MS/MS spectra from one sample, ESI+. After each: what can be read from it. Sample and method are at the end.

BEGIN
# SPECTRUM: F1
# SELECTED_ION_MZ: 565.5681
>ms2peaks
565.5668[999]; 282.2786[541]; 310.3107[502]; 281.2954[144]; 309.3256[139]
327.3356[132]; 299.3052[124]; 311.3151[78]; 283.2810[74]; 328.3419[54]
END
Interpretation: [M+H]+ of C36H72N2O2; a weak lead is N-[2-(hexadecanoylamino)ethyl]octadecanamide, CCCCCCCCCCCCCCCCCC(=O)NCCNC(=O)CCCCCCCCCCCCCCC or something close to it. Estimated probability 0.52. Retention time: 14.3 min.
Peak assignments: 282.2786 C18H36NO+; 299.3052 C18H39N2O+; 309.3256 C20H41N2+; 327.3356 C20H43N2O+; 565.5668 C36H73N2O2+ (precursor)
Ranked candidates for C36H72N2O2 [M+H]+: N-[2-(hexadecanoylamino)ethyl]octadecanamide, CCCCCCCCCCCCCCCCCC(=O)NCCNC(=O)CCCCCCCCCCCCCCC 0.42; none of these 0.58

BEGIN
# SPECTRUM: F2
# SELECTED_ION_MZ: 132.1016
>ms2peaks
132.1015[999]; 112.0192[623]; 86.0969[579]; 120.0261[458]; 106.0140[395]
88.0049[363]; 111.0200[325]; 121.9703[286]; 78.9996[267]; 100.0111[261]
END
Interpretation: Likely formula C6H13NO2 ([M+H]+, ion C6H14NO2+). Much of the strong signal is not assigned to this ion. Retention time: 14.3 min.

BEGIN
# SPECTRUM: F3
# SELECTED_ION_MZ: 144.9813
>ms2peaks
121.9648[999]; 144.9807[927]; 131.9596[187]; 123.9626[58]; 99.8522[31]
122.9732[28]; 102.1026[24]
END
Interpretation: Reads as inorganic or metal-containing ion. Estimated probability 0.80. Retention time: 14.4 min.

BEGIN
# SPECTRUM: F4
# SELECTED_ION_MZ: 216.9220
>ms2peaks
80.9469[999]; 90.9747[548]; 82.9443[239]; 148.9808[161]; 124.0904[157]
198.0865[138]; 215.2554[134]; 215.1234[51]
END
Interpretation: Probably not a sample metabolite as such: salt cluster ion, C2O2ClF3Na3+. Estimated probability 0.97. Retention time: 14.4 min.

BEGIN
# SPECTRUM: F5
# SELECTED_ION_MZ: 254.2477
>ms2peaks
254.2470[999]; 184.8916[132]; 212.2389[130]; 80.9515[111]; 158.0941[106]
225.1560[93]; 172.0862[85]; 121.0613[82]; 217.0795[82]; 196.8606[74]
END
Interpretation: Ion formula probably C16H32NO+. A better scan would help confirm this. Retention time: 14.5 min.

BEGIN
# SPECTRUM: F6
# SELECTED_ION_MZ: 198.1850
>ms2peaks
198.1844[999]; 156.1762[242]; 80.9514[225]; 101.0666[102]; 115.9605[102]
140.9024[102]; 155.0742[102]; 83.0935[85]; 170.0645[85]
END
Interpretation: Ion formula probably C12H24NO+. A better scan would help confirm this. Retention time: 14.6 min.

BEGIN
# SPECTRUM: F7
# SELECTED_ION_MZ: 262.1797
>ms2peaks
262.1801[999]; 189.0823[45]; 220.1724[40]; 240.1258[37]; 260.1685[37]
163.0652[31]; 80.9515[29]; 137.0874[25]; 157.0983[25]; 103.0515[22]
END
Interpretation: Ion formula probably C16H24NO2+. Retention time: 14.6 min.

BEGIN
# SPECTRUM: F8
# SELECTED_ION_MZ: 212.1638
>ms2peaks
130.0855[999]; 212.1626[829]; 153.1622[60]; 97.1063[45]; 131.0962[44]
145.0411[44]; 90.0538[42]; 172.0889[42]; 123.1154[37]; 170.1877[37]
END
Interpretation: Ion formula C12H22NO2+; adduct and structure open. A better scan would help confirm this. Estimated probability 0.97. Retention time: 14.6 min.
Peak assignments: 90.0538 C3H8NO2+; 130.0855 C6H12NO2+ (loss of C6H10); 212.1626 C12H22NO2+ (precursor)
Ranked candidates for C12H21NO2 [M+H]+: 1-cyclohexylpiperidine-2-carboxylic acid, O=C(O)C1CCCCN1C1CCCCC1 0.22; 1-(cyclohexylamino)cyclopentane-1-carboxylic acid, O=C(O)C1(NC2CCCCC2)CCCC1 0.18; cyclohexyl piperidine-2-carboxylate, O=C(OC1CCCCC1)C1CCCCN1 0.04; none of these 0.56

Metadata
Organism or sample type: Mus musculus
MS platform: maXis
Health: autism spectrum disorder model
Project: CalTech murine model autism study 1st set
Keywords: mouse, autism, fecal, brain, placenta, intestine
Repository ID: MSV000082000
